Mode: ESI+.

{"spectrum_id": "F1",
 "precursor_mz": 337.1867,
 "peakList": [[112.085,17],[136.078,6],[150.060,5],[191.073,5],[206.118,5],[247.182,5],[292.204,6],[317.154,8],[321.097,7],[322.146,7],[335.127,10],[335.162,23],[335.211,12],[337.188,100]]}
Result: No confident formula. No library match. Elutes at 1.9 min.

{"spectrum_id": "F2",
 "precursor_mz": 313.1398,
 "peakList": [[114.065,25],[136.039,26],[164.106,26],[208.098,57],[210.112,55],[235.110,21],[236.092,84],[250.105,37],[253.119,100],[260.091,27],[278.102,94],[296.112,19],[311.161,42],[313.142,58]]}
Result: Best ion formula, uncertain: C14H21N2O6+. Confidence 0.80. Elutes at 1.9 min.
Annotated peaks: 136.039 C7H6NO2+; 164.106 C10H14NO+; 208.098 C11H14NO3+; 210.112 C11H16NO3+; 236.092 C12H14NO4+; 253.119 C12H17N2O4+; 260.091 C14H14NO4+; 278.102 C14H16NO5+; 296.112 C14H18NO6+; 313.142 precursor

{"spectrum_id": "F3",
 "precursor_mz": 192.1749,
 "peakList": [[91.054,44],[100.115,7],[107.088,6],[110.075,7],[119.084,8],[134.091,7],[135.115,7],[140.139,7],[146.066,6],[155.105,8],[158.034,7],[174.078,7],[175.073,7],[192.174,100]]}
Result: Best ion formula, uncertain: C13H22N+. Elutes at 1.9 min.

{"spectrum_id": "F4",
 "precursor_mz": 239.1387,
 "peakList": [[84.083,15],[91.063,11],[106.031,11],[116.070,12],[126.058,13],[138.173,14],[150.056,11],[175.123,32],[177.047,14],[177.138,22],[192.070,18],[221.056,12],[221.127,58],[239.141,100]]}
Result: Ion C12H19N2O3+, likely [M+H]+ of C12H18N2O3; structure open. Elutes at 1.9 min.

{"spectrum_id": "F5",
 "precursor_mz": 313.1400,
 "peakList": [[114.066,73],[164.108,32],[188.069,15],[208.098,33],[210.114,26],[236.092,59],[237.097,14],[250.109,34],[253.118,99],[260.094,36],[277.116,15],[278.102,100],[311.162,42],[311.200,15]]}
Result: Mass differences fit H2O + NH3 to 278.102, C2H4O2 to 253.118. Candidate ion formulas, none certain: C14H21N2O6+ 0.35. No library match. Elutes at 1.9 min.

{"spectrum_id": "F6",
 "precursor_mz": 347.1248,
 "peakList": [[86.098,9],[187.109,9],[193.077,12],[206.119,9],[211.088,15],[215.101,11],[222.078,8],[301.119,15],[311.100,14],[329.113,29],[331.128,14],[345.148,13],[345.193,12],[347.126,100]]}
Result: Best ion formula, uncertain: C17H19N2O6+. A better scan would help confirm this. Elutes at 1.9 min.

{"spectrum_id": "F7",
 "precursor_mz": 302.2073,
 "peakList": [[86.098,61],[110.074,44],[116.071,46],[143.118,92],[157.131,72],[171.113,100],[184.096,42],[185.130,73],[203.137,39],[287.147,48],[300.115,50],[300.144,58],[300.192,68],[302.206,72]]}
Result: Best ion formula, uncertain: C14H28N3O4+. Elutes at 1.9 min.

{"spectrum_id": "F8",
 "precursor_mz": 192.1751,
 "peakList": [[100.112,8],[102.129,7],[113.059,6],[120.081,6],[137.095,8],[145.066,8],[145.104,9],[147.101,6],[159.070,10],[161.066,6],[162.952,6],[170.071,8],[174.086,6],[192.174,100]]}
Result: Best ion formula, uncertain: C13H22N+. A better scan would help confirm this. Elutes at 1.9 min.

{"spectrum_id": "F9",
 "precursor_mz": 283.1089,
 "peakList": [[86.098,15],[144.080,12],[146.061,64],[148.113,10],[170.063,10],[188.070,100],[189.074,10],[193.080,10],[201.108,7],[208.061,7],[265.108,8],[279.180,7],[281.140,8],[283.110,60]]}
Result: Ion C16H15N2O3+, likely [M+H]+ of C16H14N2O3; structure open. A better scan would help confirm this. Confidence 0.75. Elutes at 1.9 min.
Annotated peaks: 144.080 C10H10N+; 146.061 C9H8NO+; 188.070 C11H10NO2+; 283.110 precursor

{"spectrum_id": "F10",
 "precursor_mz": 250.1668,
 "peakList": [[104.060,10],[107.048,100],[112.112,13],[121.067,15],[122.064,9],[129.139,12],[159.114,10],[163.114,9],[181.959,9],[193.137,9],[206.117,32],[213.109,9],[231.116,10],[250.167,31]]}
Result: By mass alone: 129.139 C7H17N2+, 112.112 C7H14N+. No confident formula. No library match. Elutes at 2.0 min.

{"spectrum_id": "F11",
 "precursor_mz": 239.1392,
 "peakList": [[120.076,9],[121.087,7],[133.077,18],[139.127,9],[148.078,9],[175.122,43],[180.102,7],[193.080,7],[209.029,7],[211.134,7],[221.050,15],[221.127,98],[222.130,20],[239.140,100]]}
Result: Best ion formula, uncertain: C12H19N2O3+. Elutes at 2.0 min.

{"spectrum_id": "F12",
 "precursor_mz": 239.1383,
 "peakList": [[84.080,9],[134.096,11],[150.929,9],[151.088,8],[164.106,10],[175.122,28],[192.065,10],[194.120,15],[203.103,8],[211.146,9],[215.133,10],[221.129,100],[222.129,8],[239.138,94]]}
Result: Best ion formula, uncertain: C12H19N2O3+. Confidence 0.57. Elutes at 2.0 min.
Annotated peaks: 84.080 C5H10N+; 134.096 C9H12N+; 151.088 C8H11N2O+; 164.106 C10H14NO+; 175.122 C11H15N2+; 221.129 C12H17N2O2+; 239.138 precursor

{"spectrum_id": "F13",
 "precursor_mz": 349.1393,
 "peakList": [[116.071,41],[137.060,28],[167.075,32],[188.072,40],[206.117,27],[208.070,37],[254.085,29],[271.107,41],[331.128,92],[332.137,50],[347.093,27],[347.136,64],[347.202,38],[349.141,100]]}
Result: Best ion formula, uncertain: C17H21N2O6+. Confidence 0.58. Elutes at 2.0 min.
Annotated peaks: 116.071 C5H10NO2+; 137.060 C8H9O2+; 188.072 C11H10NO2+; 206.117 C12H16NO2+; 271.107 C15H15N2O3+; 331.128 C17H19N2O5+; 349.141 precursor
Ranked candidates for C17H20N2O6 [M+H]+: 10% COc1cc2c(cc1OC)CN1C(=O)N(CCCC(=O)O)C(=O)C1C2; 90% not listed

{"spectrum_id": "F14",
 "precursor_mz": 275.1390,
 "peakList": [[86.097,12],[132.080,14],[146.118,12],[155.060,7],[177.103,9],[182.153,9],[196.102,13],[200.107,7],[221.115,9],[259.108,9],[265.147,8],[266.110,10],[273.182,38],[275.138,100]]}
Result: Mass differences fit C2H5NO2 to 200.107. By mass alone: 146.118 C7H16NO2+, 86.097 C5H12N+. No confident formula. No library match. Elutes at 2.0 min.

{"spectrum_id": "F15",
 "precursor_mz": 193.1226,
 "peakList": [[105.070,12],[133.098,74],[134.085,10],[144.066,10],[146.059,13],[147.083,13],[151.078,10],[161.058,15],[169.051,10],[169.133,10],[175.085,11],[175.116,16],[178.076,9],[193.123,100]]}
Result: Best ion formula, uncertain: C12H17O2+. Elutes at 2.0 min.

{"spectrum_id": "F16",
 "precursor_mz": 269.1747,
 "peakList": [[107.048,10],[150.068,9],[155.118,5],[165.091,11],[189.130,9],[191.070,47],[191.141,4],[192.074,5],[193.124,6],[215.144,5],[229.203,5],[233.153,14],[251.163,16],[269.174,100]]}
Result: Ion C15H25O4+, likely [M+H]+ of C15H24O4; structure open. Elutes at 2.0 min.

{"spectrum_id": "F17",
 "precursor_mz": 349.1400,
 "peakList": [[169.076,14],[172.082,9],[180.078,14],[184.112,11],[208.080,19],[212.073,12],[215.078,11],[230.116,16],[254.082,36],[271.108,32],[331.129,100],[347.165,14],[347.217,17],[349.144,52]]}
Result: Mass differences fit H2O to 331.129, C6H12O6 to 169.076. No confident formula. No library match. Elutes at 2.0 min.

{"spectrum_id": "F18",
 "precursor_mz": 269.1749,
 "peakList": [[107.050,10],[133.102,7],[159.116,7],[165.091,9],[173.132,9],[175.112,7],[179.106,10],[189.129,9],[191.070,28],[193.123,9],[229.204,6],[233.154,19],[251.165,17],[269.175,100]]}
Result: Ion C15H25O4+, likely [M+H]+ of C15H24O4; structure open. Confidence 0.95. Elutes at 2.1 min.
Annotated peaks: 107.050 C7H7O+; 133.102 C10H13+; 165.091 C10H13O2+; 173.132 C13H17+; 175.112 C12H15O+; 179.106 C11H15O2+; 193.123 C12H17O2+; 233.154 C15H21O2+; 251.165 C15H23O3+; 269.175 precursor

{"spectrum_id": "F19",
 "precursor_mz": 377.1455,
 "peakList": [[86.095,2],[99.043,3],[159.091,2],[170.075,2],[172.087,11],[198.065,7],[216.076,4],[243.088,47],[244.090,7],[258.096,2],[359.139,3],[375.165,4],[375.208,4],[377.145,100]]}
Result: [M+H]+ of C17H20N4O6; probably Riboflavin, Cc1cc2nc3c(=O)[nH]c(=O)nc-3n(CC(O)C(O)C(O)CO)c2cc1C or a near isomer. Likely class: Pteridines and derivatives. Confidence 0.90. Elutes at 2.1 min.
Annotated peaks: 86.095 C5H12N+; 159.091 C10H11N2+; 172.087 C10H10N3+; 198.065 C11H8N3O+; 216.076 C11H10N3O2+; 377.145 precursor
Ranked candidates for C17H20N4O6 [M+H]+: 44% Riboflavin, Cc1cc2nc3c(=O)[nH]c(=O)nc-3n(CC(O)C(O)C(O)CO)c2cc1C; 56% not listed

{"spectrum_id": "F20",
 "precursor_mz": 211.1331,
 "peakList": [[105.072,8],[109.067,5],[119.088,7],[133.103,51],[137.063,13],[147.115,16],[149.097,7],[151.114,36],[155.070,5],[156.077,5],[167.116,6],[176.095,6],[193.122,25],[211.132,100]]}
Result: The ion is C12H19O3+. A better scan would help confirm this. Elutes at 2.1 min.

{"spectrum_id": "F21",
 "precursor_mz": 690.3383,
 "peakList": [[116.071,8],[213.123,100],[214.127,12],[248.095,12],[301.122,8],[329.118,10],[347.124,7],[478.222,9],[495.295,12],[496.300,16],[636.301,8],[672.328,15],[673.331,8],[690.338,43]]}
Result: Mass differences fit H2O to 672.328. By mass alone: 116.071 C5H10NO2+. Candidate ion formulas, none certain: C39H46F2N3O6+ 0.34. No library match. Elutes at 2.1 min.

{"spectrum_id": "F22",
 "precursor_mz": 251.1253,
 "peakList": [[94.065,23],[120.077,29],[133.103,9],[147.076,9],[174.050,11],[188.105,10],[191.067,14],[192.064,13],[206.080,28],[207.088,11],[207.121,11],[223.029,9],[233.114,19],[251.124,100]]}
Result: Best ion formula, uncertain: C12H20NaO4+. Another ion of the same compound would help confirm this. Elutes at 2.2 min.

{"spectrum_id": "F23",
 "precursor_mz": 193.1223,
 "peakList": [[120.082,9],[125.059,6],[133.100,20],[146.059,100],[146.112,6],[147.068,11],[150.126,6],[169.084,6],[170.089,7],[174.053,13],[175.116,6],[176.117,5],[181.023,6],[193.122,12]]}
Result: Best ion formula, uncertain: C12H17O2+. Some main peaks are unassigned, so the spectrum may be mixed. Elutes at 2.2 min.

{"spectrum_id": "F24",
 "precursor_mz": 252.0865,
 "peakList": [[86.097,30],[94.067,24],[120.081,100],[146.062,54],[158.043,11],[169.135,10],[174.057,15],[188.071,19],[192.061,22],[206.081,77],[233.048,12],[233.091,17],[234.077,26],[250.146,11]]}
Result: Ion C12H14NO5+, likely [M+H]+ of C12H13NO5; structure open. Confidence 0.83. Elutes at 2.2 min.
Annotated peaks: 120.081 C8H10N+; 188.071 C11H10NO2+; 206.081 C11H12NO3+; 234.077 C12H12NO4+
Ranked candidates for C12H13NO5 [M+H]+: 29% n-carboxyacetyl-d-phenylalanine, O=C(O)CC(=O)NC(Cc1ccccc1)C(=O)O; 3% 2-[(2-methoxy-2-oxoacetyl)amino]-3-phenylpropanoic acid, COC(=O)C(=O)NC(Cc1ccccc1)C(=O)O (in silico); 68% not listed

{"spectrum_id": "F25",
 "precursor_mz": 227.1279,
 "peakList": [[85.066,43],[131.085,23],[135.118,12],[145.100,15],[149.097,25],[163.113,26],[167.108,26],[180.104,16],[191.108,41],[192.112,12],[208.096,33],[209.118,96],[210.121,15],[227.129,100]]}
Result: Tentatively 12-hydroxyjasmonic acid, O=C(O)CC1CCC(=O)C1CC=CCCO or a related isomer (C12H18O4, [M+H]+). Confidence 0.69. Elutes at 2.2 min.
Annotated peaks: 85.066 C5H9O+; 131.085 C10H11+; 145.100 C11H13+; 149.097 C10H13O+; 163.113 C11H15O+; 167.108 C10H15O2+; 191.108 C12H15O2+; 209.118 C12H17O3+; 227.129 precursor
Ranked candidates for C12H18O4 [M+H]+: 45% 12-hydroxyjasmonic acid, O=C(O)CC1CCC(=O)C1CC=CCCO; 3% 4'-hydroxyjasmonic acid, CC(O)C=CCC1C(=O)CCC1CC(=O)O; 52% not listed

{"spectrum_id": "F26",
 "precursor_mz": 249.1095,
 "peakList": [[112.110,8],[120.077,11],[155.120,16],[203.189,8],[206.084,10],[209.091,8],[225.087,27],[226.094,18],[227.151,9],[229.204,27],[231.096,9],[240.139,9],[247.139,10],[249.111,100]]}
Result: The ion is C12H18NaO4+. Another ion of the same compound would help confirm this. Elutes at 2.2 min.

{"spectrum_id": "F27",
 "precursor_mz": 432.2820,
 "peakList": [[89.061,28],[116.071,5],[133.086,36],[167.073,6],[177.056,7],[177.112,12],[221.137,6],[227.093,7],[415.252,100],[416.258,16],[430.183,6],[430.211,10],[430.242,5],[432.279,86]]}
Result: [M+NH4]+ of C18H38O10, probably Nonaethylene glycol, OCCOCCOCCOCCOCCOCCOCCOCCOCCO. Likely class: Organooxygen compounds. Confidence 0.81. Elutes at 2.2 min.
Annotated peaks: 89.061 C4H9O2+ (piece *CCOCCO); 133.086 C6H13O3+ (piece *CCOCCOCCO); 177.056 C10H9O3+; 177.112 C8H17O4+ (piece *CCOCCOCCOCCO); 221.137 C10H21O5+ (piece *CCOCCOCCOCCOCCO); 227.093 C11H15O5+; 415.252 C18H39O10+; 432.279 precursor
Ranked candidates for C18H38O10 [M+NH4]+: 81% Nonaethylene glycol, OCCOCCOCCOCCOCCOCCOCCOCCOCCO; 19% not listed

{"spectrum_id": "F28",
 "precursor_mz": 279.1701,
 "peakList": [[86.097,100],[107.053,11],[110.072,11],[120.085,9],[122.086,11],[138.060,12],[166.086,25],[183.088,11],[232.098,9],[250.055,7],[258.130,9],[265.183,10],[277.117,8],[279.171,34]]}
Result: Ion C15H23N2O3+, likely [M+H]+ of C15H22N2O3; structure open. Likely class: Carboxylic acids and derivatives. Confidence 0.88. Elutes at 2.2 min.
Annotated peaks: 86.097 C5H12N+; 166.086 C9H12NO2+; 279.171 precursor

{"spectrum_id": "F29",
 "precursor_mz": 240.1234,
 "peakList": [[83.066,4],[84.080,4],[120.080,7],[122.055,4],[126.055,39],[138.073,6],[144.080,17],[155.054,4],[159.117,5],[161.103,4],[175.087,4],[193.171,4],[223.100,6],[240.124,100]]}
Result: Ion C12H18NO4+, likely [M+H]+ of C12H17NO4; structure open. Confidence 0.76. Elutes at 2.2 min.
Annotated peaks: 84.080 C5H10N+; 120.080 C8H10N+; 126.055 C6H8NO2+; 144.080 C10H10N+; 240.124 precursor

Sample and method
Organism or sample type: Mus musculus
MS platform: maXis
Study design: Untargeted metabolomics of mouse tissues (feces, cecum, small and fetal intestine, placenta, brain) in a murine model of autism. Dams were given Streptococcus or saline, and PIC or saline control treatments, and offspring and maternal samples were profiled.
This injection: treatment: Streptococcus with PIC; material: cecum
Study: CalTech murine model autism study
Repository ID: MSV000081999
